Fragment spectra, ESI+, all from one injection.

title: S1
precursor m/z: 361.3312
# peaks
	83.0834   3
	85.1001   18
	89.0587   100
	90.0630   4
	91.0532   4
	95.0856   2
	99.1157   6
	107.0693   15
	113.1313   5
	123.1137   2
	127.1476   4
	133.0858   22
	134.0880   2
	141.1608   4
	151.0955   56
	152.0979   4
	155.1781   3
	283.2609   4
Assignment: [M+H]+ of C21H44O4; probably 2-[2-(2-pentadecoxyethoxy)ethoxy]ethanol, CCCCCCCCCCCCCCCOCCOCCOCCO or a near isomer. Likely class: Organooxygen compounds. (p = 0.73). Elutes at 407 s.
Fragment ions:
151.0955: C6H15O4+
113.1313: C8H17+
107.0693: C4H11O3+
99.1157: C7H15+
91.0532: C7H7+
85.1001: C6H13+
Candidates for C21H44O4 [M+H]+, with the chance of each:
2-[2-(2-pentadecoxyethoxy)ethoxy]ethanol, CCCCCCCCCCCCCCCOCCOCCOCCO, p=0.73
something else, p=0.27

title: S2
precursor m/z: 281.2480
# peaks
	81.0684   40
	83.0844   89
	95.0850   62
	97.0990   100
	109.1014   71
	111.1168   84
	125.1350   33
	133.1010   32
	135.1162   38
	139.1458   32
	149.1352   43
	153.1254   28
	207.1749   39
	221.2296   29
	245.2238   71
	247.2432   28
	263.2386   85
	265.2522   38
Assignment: Ion formula C18H33O2+; adduct and structure open. This scan alone may not settle the call. Elutes at 384 s.

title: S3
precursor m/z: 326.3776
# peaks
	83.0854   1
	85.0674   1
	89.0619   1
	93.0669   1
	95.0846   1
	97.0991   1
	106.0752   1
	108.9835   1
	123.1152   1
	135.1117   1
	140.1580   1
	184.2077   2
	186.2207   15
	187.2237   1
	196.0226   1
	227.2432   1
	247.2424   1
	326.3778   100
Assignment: [M]+ of C22H48N; a weak lead is Didecyl-dimethylammonium, CCCCCCCCCC[N+](C)(C)CCCCCCCCCC or something close to it. (p = 0.58). Elutes at 386 s.
Fragment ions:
326.3778: C22H48N+ precursor
186.2207: C12H28N+
83.0854: C6H11+
Candidates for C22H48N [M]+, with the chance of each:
Didecyl-dimethylammonium, CCCCCCCCCC[N+](C)(C)CCCCCCCCCC, p=0.58
decyl-dimethyl-(8-methylnonyl)azanium, CCCCCCCCCC[N+](C)(C)CCCCCCCC(C)C, p=0.03
something else, p=0.39

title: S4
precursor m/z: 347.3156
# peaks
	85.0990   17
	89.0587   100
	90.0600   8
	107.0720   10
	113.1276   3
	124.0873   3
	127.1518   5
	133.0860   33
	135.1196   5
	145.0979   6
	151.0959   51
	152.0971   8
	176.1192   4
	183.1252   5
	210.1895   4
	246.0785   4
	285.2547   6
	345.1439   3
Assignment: Best ion formula, uncertain: C20H43O4+. Another ion of the same compound would help confirm this. (p = 0.67). Elutes at 384 s.
Fragment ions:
151.0959: C6H15O4+

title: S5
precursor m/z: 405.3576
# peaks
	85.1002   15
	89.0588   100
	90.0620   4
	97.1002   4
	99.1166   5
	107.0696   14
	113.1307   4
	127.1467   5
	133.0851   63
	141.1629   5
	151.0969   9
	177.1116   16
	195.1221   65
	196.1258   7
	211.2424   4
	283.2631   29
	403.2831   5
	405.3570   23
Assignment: [M+H]+ of C23H48O5; a weak lead is 2-[2-[2-(2-pentadecoxyethoxy)ethoxy]ethoxy]ethanol, CCCCCCCCCCCCCCCOCCOCCOCCOCCO or something close to it. Likely class: Organooxygen compounds. (p = 0.68). Elutes at 405 s.
Fragment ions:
405.3570: C23H49O5+ precursor
195.1221: C8H19O5+
141.1629: C10H21+
127.1467: C9H19+
107.0696: C4H11O3+
99.1166: C7H15+
85.1002: C6H13+
Candidates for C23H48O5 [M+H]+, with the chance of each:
2-[2-[2-(2-pentadecoxyethoxy)ethoxy]ethoxy]ethanol, CCCCCCCCCCCCCCCOCCOCCOCCOCCO, p=0.68
something else, p=0.32

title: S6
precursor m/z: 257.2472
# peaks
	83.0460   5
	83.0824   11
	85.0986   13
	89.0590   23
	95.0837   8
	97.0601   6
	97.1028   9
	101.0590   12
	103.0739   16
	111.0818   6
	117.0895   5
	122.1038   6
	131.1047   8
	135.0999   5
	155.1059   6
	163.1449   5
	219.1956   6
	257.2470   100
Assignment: C16H33O2+; most likely C16H32O2 as [M+H]+. No structure assigned. Elutes at 407 s.

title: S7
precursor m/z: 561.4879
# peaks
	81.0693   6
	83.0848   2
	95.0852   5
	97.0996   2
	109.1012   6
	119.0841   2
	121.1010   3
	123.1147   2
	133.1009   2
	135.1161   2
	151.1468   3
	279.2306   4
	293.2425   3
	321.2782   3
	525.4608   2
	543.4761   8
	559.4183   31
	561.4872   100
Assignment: Best ion formula, uncertain: C36H65O4+. Elutes at 388 s.

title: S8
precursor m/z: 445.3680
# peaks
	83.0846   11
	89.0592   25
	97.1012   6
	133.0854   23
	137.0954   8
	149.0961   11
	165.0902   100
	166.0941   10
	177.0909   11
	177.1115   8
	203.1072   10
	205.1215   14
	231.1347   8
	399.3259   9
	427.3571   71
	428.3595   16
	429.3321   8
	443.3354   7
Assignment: C29H49O3+; most likely C29H48O3 as [M+H]+. No structure assigned. Likely class: Prenol lipids. This scan alone may not settle the call. (p = 0.76). Elutes at 389 s.
Fragment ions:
429.3321: C28H45O3+ loss of CH4
205.1215: C13H17O2+
177.0909: C11H13O2+
165.0902: C10H13O2+
149.0961: C10H13O+
137.0954: C9H13O+
97.1012: C7H13+
83.0846: C6H11+
Candidates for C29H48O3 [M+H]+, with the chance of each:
Cc1c(C)c2c(c(C)c1O)CCC(C)(C(=O)CCC(C)CCCC(C)CCCC(C)C)O2 (in silico), p=0.05
Cc1c(C)c2c(c(C)c1O)CC(=O)C(C)(CCCC(C)CCCC(C)CCCC(C)C)O2, p=0.05
something else, p=0.90

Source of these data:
Sample origin: Homo sapiens
Mass spectrometer: maXis
Study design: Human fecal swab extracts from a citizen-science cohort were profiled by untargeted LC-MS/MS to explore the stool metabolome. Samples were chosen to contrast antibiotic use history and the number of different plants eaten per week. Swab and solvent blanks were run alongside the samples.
Material: feces (swab extract)
Extract: 90% ethanol
Dataset: AMG 500 09202016
Tags: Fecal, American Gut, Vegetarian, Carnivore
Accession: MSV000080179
